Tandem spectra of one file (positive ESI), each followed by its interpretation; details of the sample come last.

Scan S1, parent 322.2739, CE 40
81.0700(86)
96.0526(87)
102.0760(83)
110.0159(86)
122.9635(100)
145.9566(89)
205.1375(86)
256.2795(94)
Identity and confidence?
Best ion formula, uncertain: C20H36NO2+. Some main peaks are unassigned, so the spectrum may be mixed. Observed at 587 s.

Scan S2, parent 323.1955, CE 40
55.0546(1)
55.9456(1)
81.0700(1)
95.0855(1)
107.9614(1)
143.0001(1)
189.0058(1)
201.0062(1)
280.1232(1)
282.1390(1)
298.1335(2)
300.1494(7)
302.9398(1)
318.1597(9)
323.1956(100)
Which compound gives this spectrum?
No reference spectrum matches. No formula scored well. Observed at 578 s.

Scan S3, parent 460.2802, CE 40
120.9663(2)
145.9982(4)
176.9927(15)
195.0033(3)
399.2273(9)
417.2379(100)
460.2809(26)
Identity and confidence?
Tentatively the lipid LPE O-16:1 (C21H44NO6P, [M+Na]+). Confidence 0.54. Observed at 581 s.
Annotated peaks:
460.2809 precursor
417.2379 C19H39NaO6P+ (loss of C2H5N)
399.2273 C19H37NaO5P+ (loss of C2H7NO)
176.9927 C3H7NaO5P+
145.9982 C2H6NNaO3P+

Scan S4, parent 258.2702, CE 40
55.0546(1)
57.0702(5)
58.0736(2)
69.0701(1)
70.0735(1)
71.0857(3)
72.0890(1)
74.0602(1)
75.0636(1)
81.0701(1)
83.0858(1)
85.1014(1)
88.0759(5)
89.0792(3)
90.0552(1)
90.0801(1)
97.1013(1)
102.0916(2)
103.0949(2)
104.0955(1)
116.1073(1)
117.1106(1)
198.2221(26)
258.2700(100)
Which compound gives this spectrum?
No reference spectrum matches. No formula scored well. The spectrum may be mixed. Observed at 580 s.

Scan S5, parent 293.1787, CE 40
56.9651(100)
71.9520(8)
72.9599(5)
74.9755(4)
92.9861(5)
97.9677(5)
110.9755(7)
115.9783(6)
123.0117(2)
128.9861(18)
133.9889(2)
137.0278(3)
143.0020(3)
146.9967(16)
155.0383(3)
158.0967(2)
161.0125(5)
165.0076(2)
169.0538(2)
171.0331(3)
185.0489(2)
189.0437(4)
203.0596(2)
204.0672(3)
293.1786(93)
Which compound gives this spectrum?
Reads as calcium adduct ion (CaC16H29O2+). Confidence 0.84. Observed at 582 s.

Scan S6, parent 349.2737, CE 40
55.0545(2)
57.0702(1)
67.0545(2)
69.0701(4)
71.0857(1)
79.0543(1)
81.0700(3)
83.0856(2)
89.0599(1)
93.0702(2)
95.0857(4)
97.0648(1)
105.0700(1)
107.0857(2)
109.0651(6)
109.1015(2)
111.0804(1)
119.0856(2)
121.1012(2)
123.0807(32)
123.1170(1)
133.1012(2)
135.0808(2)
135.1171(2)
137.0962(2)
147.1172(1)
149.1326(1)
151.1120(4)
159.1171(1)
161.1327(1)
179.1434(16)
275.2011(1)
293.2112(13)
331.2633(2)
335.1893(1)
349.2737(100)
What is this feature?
[M+H]+ of C22H36O3; a weak lead is 12,15-Epoxy-13,14-dimethyleicosa-10,12,14-trienoic acid, CCCCCc1oc(C=CCCCCCCCCC(=O)O)c(C)c1C or something close to it. Confidence 0.53. Observed at 580 s.
Ranked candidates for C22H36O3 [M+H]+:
12,15-Epoxy-13,14-dimethyleicosa-10,12,14-trienoic acid, CCCCCc1oc(C=CCCCCCCCCC(=O)O)c(C)c1C (0.53)
other (0.47)
Annotated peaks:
349.2737 precursor
331.2633 C22H35O2+ (loss of H2O)
293.2112 C18H29O3+ (loss of C4H8)
179.1434 C12H19O+ (loss of C10H18O2)
151.1120 C10H15O+ (loss of C12H22O2)
149.1326 C11H17+
137.0962 C9H13O+
135.1171 C10H15+
135.0808 C9H11O+
133.1012 C10H13+
123.0807 C8H11O+
121.1012 C9H13+
119.0856 C9H11+
109.1015 C8H13+
109.0651 C7H9O+
107.0857 C8H11+
95.0857 C7H11+
93.0702 C7H9+
83.0856 C6H11+
81.0700 C6H9+
79.0543 C6H7+
69.0701 C5H9+
67.0545 C5H7+
55.0545 C4H7+

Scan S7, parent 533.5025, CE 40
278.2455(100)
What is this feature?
The ion is C32H66N2NaO2+. This ion alone may not settle the call. Confidence 0.98. Observed at 579 s.
Annotated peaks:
278.2455 C16H33NNaO+

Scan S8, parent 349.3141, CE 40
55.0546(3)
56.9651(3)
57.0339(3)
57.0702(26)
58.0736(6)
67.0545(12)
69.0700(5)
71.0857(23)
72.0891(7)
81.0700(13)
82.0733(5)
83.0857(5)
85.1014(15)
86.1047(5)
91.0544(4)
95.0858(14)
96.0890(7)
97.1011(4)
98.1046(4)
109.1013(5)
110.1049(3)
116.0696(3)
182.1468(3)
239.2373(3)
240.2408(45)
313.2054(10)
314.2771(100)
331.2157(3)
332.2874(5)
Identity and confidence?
The ion is C19H42NO4+. The selected precursor is its M+1 isotope peak. Observed at 585 s.

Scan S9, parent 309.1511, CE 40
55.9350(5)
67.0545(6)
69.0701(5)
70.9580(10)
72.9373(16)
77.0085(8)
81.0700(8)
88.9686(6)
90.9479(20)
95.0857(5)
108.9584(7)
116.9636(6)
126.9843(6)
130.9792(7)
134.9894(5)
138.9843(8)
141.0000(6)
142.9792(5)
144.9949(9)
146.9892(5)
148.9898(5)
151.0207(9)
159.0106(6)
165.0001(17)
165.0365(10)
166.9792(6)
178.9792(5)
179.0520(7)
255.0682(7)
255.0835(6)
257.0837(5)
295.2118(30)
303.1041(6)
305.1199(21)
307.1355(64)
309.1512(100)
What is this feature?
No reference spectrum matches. No formula scored well. Observed at 582 s.

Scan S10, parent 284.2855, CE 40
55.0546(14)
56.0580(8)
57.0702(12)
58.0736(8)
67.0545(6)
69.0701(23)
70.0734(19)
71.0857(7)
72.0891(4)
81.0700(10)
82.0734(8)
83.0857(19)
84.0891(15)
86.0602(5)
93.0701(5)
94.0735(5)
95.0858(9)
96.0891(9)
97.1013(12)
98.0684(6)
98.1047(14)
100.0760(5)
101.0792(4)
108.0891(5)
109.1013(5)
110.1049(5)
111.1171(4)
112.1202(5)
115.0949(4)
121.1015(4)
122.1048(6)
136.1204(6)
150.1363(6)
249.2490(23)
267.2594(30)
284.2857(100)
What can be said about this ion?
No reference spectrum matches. No formula scored well. Mass differences fit NH3 to 267.2594, H2O + NH3 to 249.2490. Observed at 583 s.

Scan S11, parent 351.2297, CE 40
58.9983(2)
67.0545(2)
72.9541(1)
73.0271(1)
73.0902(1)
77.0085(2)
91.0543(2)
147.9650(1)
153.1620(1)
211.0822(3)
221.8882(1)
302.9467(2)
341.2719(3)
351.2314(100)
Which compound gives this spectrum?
The ion is C22H32NaO2+. This ion alone may not settle the call. Observed at 584 s.

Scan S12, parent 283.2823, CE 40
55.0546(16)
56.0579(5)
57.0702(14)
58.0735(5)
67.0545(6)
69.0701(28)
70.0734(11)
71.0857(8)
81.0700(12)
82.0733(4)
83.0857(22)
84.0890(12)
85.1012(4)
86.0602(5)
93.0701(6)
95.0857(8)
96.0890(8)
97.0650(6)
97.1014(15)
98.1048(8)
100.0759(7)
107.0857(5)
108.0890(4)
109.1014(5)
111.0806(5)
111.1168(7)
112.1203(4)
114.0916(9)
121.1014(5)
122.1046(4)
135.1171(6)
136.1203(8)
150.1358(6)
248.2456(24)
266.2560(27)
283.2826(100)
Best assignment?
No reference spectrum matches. No formula scored well. Mass differences fit NH3 to 266.2560, H2O + NH3 to 248.2456. Observed at 586 s.

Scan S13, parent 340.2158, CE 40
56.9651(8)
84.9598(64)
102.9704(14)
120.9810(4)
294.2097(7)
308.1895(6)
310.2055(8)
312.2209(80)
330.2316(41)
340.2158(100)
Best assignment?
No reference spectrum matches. No formula scored well. Mass differences fit CO to 312.2209, CH2O to 310.2055. Observed at 580 s.

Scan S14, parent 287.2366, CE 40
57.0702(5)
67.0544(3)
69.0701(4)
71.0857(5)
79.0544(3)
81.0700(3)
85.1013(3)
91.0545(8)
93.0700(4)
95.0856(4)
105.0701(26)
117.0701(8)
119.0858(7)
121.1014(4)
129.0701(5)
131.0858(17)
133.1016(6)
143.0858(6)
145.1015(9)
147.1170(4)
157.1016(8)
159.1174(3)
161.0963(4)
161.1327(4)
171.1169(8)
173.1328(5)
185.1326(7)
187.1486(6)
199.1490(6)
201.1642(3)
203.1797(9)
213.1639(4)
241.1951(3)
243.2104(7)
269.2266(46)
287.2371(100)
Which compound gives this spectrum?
Ion C20H31O+, likely [M+H-H2O]+ of C20H32O2; structure open. Confidence 0.86. Observed at 587 s.
Annotated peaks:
287.2371 precursor
269.2266 C20H29+ (loss of H2O)
243.2104 C18H27+ (loss of C2H4O)
241.1951 C18H25+ (loss of C2H6O)
213.1639 C16H21+ (loss of C4H10O)
203.1797 C15H23+ (loss of C5H8O)
201.1642 C15H21+ (loss of C5H10O)
199.1490 C15H19+ (loss of C5H12O)
187.1486 C14H19+ (loss of C6H12O)
185.1326 C14H17+ (loss of C6H14O)
173.1328 C13H17+ (loss of C7H14O)
171.1169 C13H15+ (loss of C7H16O)
161.1327 C12H17+ (loss of C8H14O)
161.0963 C11H13O+ (loss of C9H18)
159.1174 C12H15+ (loss of C8H16O)
157.1016 C12H13+ (loss of C8H18O)
147.1170 C11H15+ (loss of C9H16O)
145.1015 C11H13+ (loss of C9H18O)
143.0858 C11H11+ (loss of C9H20O)
133.1016 C10H13+ (loss of C10H18O)
131.0858 C10H11+ (loss of C10H20O)
129.0701 C10H9+ (loss of C10H22O)
121.1014 C9H13+ (loss of C11H18O)
119.0858 C9H11+ (loss of C11H20O)
117.0701 C9H9+ (loss of C11H22O)
105.0701 C8H9+ (loss of C12H22O)
95.0856 C7H11+ (loss of C13H20O)
93.0700 C7H9+ (loss of C13H22O)
91.0545 C7H7+ (loss of C13H24O)
85.1013 C6H13+
81.0700 C6H9+
79.0544 C6H7+
71.0857 C5H11+
69.0701 C5H9+
67.0544 C5H7+
57.0702 C4H9+

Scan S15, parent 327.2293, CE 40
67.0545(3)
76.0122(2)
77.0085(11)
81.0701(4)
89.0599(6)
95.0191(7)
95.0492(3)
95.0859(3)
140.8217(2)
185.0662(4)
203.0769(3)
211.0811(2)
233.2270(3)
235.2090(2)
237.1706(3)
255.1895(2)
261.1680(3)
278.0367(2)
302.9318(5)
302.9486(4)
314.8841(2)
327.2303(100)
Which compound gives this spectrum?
The ion is C20H32NaO2+. This ion alone may not settle the call. Observed at 586 s.

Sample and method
Source: Mus musculus
Mass spectrometer: Thermo Q Exactive HF hybrid Orbitrap
Genotype: wild type
Material: brown adipose tissue
Time: 2 days
Method: positive mode, BEH C18
Treatment: cold exposure 4 C
Title: Paracrine stimulation of brown adipose tissue vascularization by adipocyte O-GlcNAc signaling
